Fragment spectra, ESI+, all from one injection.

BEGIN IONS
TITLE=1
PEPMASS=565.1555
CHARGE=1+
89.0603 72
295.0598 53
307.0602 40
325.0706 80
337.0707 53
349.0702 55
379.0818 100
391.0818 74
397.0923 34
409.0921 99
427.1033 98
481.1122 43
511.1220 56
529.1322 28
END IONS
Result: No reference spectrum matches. Candidate ion formulas, none certain: C27H25N4O10+ 0.10. Fragments with one fitting formula: 89.0603 C4H9O2+. Commonly read as 89.0603 (polyethylene glycol unit), though other structures fit. Observed at 4.1 min.

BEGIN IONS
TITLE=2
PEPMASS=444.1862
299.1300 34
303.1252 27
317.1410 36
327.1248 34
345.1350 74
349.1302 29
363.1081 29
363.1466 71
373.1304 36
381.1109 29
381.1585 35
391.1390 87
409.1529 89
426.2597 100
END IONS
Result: Ion formula C20H30NO10+; adduct and structure open. This scan alone may not settle the call. Observed at 4.2 min.

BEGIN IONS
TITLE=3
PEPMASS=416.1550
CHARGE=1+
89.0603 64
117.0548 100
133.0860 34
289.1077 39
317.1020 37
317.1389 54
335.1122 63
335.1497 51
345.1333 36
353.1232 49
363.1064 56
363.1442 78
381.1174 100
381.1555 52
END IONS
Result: Ion C18H26NO10+, likely [M+NH4]+ of C18H22O10; structure open. Estimated probability 0.79. Observed at 4.2 min.
Peak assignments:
- m/z 89.0603 C4H9O2+
- m/z 117.0548 C5H9O3+
- m/z 289.1077 C16H17O5+
- m/z 317.1020 C17H17O6+ loss of CH9NO4
- m/z 335.1122 C17H19O7+ loss of CH7NO3
- m/z 353.1232 C17H21O8+ loss of CH5NO2

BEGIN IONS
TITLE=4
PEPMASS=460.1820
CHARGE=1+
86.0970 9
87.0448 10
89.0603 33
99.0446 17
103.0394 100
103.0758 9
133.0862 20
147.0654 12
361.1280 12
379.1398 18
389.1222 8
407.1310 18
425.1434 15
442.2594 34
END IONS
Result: Ion formula probably C20H30NO11+. Estimated probability 0.67. Observed at 4.0 min.
Peak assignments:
- m/z 87.0448 C4H7O2+
- m/z 89.0603 C4H9O2+
- m/z 99.0446 C5H7O2+
- m/z 103.0394 C4H7O3+
- m/z 103.0758 C5H11O2+
- m/z 147.0654 C6H11O4+
- m/z 361.1280 C19H21O7+ loss of CH9NO4
- m/z 379.1398 C19H23O8+ loss of CH7NO3

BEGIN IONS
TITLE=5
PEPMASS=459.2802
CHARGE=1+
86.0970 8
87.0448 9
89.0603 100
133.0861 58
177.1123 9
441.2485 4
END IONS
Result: Likely decaethylene glycol, OCCOCCOCCOCCOCCOCCOCCOCCOCCOCCO (C20H42O11, [M+H]+). Estimated probability 0.86. Observed at 4.0 min.
Peak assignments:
- m/z 87.0448 C4H7O2+
- m/z 89.0603 C4H9O2+ (piece *CCOCCO)
- m/z 177.1123 C8H17O4+ (piece *CCOCCOCCOCCO)
Structure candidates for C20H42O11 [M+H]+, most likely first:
- 86% decaethylene glycol, OCCOCCOCCOCCOCCOCCOCCOCCOCCOCCO
- 14% something else

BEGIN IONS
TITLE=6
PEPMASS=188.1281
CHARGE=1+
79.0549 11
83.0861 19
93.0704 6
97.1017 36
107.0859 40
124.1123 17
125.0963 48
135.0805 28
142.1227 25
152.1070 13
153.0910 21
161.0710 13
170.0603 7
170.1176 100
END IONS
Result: Tentatively 9-amino-9-oxononanoic acid, NC(=O)CCCCCCCC(=O)O (C9H17NO3, [M+H]+). Estimated probability 0.53. Observed at 4.0 min.
Peak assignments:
- m/z 79.0549 C6H7+
- m/z 83.0861 C6H11+
- m/z 93.0704 C7H9+ loss of C2H9NO3
- m/z 97.1017 C7H13+ loss of C2H5NO3
- m/z 107.0859 C8H11+ loss of CH7NO3
- m/z 124.1123 C8H14N+ loss of CH2O2 + H2O
- m/z 125.0963 C8H13O+ loss of CH5NO2
- m/z 135.0805 C9H11O+ loss of 2 H2O + NH3
- m/z 142.1227 C8H16NO+ loss of CH2O2
- m/z 152.1070 C9H14NO+ loss of 2 H2O
- m/z 153.0910 C9H13O2+ loss of H2O + NH3
- m/z 170.1176 C9H16NO2+ loss of H2O
Structure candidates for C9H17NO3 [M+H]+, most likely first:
- 53% 9-amino-9-oxononanoic acid, NC(=O)CCCCCCCC(=O)O
- 7% 8-amino-7-oxononanoic acid, CC(N)C(=O)CCCCCC(=O)O
- 5% 8-amino-2-methyl-8-oxooctanoic acid, CC(CCCCCC(N)=O)C(=O)O
- 35% something else

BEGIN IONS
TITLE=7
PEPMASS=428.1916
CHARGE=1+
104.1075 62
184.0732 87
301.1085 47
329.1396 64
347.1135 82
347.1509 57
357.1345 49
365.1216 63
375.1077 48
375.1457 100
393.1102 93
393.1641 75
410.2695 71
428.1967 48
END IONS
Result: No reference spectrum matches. No formula scored well. Fragments with one fitting formula: 104.1075 C5H14NO+. Commonly read as 104.1075 (choline), though other structures fit. Observed at 4.0 min.

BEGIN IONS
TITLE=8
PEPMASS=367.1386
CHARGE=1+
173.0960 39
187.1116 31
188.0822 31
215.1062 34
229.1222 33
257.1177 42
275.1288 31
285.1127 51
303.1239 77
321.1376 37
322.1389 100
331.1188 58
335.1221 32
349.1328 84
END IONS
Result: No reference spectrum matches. No formula scored well. Losses from the precursor: 2 H2O to 331.1188, CH2O2 + H2O to 303.1239. Observed at 4.0 min.

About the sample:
Source given for the study: environmental samples
Acquired on: Q Exactive
Preparation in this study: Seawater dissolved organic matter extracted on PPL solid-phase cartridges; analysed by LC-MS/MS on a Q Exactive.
Setting: coastal survey (MBHUI)
Material: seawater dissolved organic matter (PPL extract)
Extract: PPL solid phase extraction
Data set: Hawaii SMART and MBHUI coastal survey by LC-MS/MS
Keywords: DOM, Hawaii, Non-targeted LC-MS/MS
